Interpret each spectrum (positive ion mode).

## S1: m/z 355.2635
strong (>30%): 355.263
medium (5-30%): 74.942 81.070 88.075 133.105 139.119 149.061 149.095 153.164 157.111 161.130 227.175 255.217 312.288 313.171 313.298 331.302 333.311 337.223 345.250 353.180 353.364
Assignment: Ion formula probably C24H35O2+. A better scan would help confirm this. Observed at 8.2 min.

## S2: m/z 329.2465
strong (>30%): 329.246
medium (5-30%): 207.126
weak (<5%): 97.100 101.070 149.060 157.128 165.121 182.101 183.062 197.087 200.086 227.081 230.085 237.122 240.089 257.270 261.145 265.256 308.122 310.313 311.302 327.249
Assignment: Composition C20H34NaO2+; not identified further. This ion alone may not settle the call. Observed at 8.0 min.

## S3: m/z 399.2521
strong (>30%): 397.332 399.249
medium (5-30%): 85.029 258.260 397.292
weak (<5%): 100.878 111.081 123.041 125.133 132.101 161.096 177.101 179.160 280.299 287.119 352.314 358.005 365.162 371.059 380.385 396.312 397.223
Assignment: Fragments with one fitting formula: 125.133 C9H17+, 85.029 C4H5O2+. Observed at 7.9 min.

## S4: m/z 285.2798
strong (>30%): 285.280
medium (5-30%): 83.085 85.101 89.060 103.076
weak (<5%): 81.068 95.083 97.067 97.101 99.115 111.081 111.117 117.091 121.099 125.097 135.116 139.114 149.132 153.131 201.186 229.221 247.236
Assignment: Tentatively stearic acid, CCCCCCCCCCCCCCCCCC(=O)O or a related isomer (C18H36O2, [M+H]+). Likely class: Fatty Acyls. Observed at 8.0 min.
Ranked candidates for C18H36O2 [M+H]+: stearic acid, CCCCCCCCCCCCCCCCCC(=O)O, p=0.51 | 7,15-dimethylhexadecanoic acid, CC(C)CCCCCCCC(C)CCCCCC(=O)O, p=0.03 | 10,15-dimethylhexadecanoic acid, CC(C)CCCCC(C)CCCCCCCCC(=O)O, p=0.03 | not listed, p=0.43
Fragment ions: 81.068: C6H9+ | 83.085: C6H11+ | 85.101: C6H13+ | 97.067: C6H9O+ | 97.101: C7H13+ | 99.115: C7H15+ | 103.076: C5H11O2+ | 111.081: C7H11O+ | 111.117: C8H15+ | 117.091: C6H13O2+ | 125.097: C8H13O+ | 135.116: C10H15+ | 149.132: C11H17+ | 201.186: C12H25O2+ (loss of C6H12) | 285.280: C18H37O2+ precursor

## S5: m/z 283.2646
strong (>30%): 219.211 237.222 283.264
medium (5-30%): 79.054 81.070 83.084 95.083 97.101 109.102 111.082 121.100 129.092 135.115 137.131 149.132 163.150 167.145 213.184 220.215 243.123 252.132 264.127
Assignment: Likely formula C18H34O2 ([M+H]+, ion C18H35O2+). Likely class: Fatty Acyls. Observed at 8.1 min.
Fragment ions: 79.054: C6H7+ | 81.070: C6H9+ | 97.101: C7H13+ | 109.102: C8H13+ | 111.082: C7H11O+ | 121.100: C9H13+ | 129.092: C7H13O2+ | 135.115: C10H15+ | 137.131: C10H17+ | 149.132: C11H17+ | 213.184: C13H25O2+ (loss of C5H10) | 219.211: C16H27+ (loss of C2H8O2) | 237.222: C16H29O+ (loss of C2H6O) | 283.264: C18H35O2+ precursor

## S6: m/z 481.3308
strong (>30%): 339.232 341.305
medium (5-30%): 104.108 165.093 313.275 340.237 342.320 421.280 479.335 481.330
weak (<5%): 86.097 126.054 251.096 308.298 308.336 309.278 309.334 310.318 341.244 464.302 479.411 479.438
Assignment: Fragments with one fitting formula: 104.108 C5H14NO+. Ranked ion formulas (unconfirmed): C26H45N2O6+ 0.15. Observed at 7.9 min.

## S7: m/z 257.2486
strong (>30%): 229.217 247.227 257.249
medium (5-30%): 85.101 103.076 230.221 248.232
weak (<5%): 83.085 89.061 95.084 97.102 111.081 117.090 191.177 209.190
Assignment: Tentatively Ethyl myristate, CCCCCCCCCCCCCC(=O)OCC or a related isomer (C16H32O2, [M+H]+). Observed at 8.1 min.
Ranked candidates for C16H32O2 [M+H]+: Ethyl myristate, CCCCCCCCCCCCCC(=O)OCC, p=0.68 | not listed, p=0.32
Fragment ions: 83.085: C6H11+ | 85.101: C6H13+ | 103.076: C5H11O2+ | 229.217: C14H29O2+ (loss of C2H4) | 257.249: C16H33O2+ precursor

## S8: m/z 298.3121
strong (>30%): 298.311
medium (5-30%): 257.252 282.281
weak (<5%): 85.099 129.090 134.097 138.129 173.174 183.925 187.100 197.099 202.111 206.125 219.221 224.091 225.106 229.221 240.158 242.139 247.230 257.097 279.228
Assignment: Ion formula probably C19H40NO+. Observed at 8.1 min.

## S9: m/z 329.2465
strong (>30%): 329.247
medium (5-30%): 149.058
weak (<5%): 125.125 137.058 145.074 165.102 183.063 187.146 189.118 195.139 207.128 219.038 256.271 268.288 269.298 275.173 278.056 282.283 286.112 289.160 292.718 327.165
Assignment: Composition C20H34NaO2+; not identified further. This ion alone may not settle the call. Observed at 7.9 min.

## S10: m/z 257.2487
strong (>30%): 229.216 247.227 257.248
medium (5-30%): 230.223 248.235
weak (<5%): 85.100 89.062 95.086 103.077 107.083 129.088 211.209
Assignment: Tentatively Ethyl myristate, CCCCCCCCCCCCCC(=O)OCC or a related isomer (C16H32O2, [M+H]+). Observed at 8.1 min.
Ranked candidates for C16H32O2 [M+H]+: Ethyl myristate, CCCCCCCCCCCCCC(=O)OCC, p=0.69 | not listed, p=0.31
Fragment ions: 85.100: C6H13+ | 103.077: C5H11O2+ | 229.216: C14H29O2+ (loss of C2H4) | 257.248: C16H33O2+ precursor

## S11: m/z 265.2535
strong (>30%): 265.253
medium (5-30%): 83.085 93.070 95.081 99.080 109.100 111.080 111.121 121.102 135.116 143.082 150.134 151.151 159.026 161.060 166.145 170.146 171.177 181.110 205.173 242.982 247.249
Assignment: Ion formula probably C18H33O+. Possibly formed in the source. Observed at 7.9 min.
Fragment ions: 83.085: C6H11+ | 93.070: C7H9+ | 99.080: C6H11O+ | 109.100: C8H13+ | 111.080: C7H11O+ | 121.102: C9H13+ | 135.116: C10H15+ | 265.253: C18H33O+ precursor

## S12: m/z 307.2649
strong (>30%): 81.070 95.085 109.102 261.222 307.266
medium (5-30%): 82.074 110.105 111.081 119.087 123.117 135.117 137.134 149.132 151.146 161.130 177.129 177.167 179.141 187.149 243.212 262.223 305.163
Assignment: Likely formula C20H34O2 ([M+H]+, ion C20H35O2+). Likely class: Fatty Acyls. Observed at 7.9 min.
Fragment ions: 81.070: C6H9+ | 95.085: C7H11+ | 109.102: C8H13+ | 111.081: C7H11O+ | 119.087: C9H11+ | 123.117: C9H15+ | 135.117: C10H15+ | 137.134: C10H17+ | 149.132: C11H17+ | 177.129: C12H17O+ | 179.141: C12H19O+ | 243.212: C18H27+ (loss of C2H8O2) | 261.222: C18H29O+ (loss of C2H6O) | 307.266: C20H35O2+ precursor

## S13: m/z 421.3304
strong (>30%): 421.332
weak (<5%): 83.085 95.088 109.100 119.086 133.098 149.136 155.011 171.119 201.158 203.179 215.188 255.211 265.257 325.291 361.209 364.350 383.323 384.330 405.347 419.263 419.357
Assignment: Ion formula probably C26H45O4+. A better scan would help confirm this. Observed at 8.1 min.

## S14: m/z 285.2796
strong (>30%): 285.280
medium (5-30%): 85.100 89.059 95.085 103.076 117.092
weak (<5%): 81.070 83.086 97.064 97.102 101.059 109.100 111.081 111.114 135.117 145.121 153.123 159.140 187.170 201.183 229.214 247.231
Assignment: Tentatively stearic acid, CCCCCCCCCCCCCCCCCC(=O)O or a related isomer (C18H36O2, [M+H]+). Likely class: Fatty Acyls. Observed at 8.0 min.
Ranked candidates for C18H36O2 [M+H]+: stearic acid, CCCCCCCCCCCCCCCCCC(=O)O, p=0.51 | 7,15-dimethylhexadecanoic acid, CC(C)CCCCCCCC(C)CCCCCC(=O)O, p=0.03 | 10,15-dimethylhexadecanoic acid, CC(C)CCCCC(C)CCCCCCCCC(=O)O, p=0.03 | not listed, p=0.43
Fragment ions: 81.070: C6H9+ | 83.086: C6H11+ | 85.100: C6H13+ | 95.085: C7H11+ | 97.064: C6H9O+ | 97.102: C7H13+ | 101.059: C5H9O2+ | 103.076: C5H11O2+ | 109.100: C8H13+ | 111.081: C7H11O+ | 117.092: C6H13O2+ | 135.117: C10H15+ | 145.121: C8H17O2+ | 187.170: C11H23O2+ (loss of C7H14) | 201.183: C12H25O2+ (loss of C6H12) | 285.280: C18H37O2+ precursor

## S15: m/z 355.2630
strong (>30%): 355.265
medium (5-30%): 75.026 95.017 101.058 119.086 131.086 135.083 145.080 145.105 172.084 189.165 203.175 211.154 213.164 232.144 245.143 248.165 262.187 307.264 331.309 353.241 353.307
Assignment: Composition C24H35O2+; not identified further. A better scan would help confirm this. Observed at 7.9 min.

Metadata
Organism or sample type: Homo sapiens
Mass spectrometer: impact
Clinical group: healthy
Method: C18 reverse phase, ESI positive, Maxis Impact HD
Extract: ethanol-water (9:1)
Material: feces
Time: day 2
Dataset: Malawi Legume Study
Keywords: Stool, metabolomics
Accession: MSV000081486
